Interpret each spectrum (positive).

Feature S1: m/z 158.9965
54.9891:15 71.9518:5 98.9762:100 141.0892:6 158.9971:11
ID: Reads as inorganic or metal-containing ion. Retention 0.1 min.

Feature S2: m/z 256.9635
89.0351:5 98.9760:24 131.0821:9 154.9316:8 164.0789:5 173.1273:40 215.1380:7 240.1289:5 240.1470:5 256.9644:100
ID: Reads as inorganic or metal-containing ion. Retention 0.2 min.

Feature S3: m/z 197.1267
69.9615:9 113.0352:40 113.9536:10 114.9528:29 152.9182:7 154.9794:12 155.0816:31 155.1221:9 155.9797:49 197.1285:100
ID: Ion C10H17N2O2+, likely [M+H]+ of C10H16N2O2; structure open. Retention 0.2 min.

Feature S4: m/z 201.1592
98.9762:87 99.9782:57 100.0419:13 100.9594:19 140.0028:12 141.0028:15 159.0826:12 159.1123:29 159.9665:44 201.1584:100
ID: Neutral losses: C3H6 to 159.1123. Retention 0.2 min.

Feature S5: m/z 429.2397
195.1467:7[C9H17N5+•] 205.0770:4[C14H9N2+] 207.0915:49[C14H11N2+] 249.1540:4 287.0721:7 346.9887:8 369.0101:6 392.9831:4 401.2311:7 429.2399:100[C25H29N6O+ precursor]
ID: Best ion formula, uncertain: C25H29N6O+. Retention 0.4 min.

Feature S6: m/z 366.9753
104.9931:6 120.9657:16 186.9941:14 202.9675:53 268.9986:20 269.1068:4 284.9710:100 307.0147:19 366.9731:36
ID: Reads as inorganic or metal-containing ion. Retention 0.4 min.

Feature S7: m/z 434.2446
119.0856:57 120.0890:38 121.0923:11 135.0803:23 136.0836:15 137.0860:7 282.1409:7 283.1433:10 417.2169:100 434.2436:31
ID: Tentative formulas, best first: C26H32N3O3+ (71% of fragment height). By mass alone: 119.0856 C9H11+. Retention 0.6 min.

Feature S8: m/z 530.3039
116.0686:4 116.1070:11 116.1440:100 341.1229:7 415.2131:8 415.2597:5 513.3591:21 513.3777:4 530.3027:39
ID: By mass alone: 116.1440 C7H18N+, 116.1070 C6H14NO+. Retention 0.6 min.

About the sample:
Run type: pooled QC
Method: positive mode
Data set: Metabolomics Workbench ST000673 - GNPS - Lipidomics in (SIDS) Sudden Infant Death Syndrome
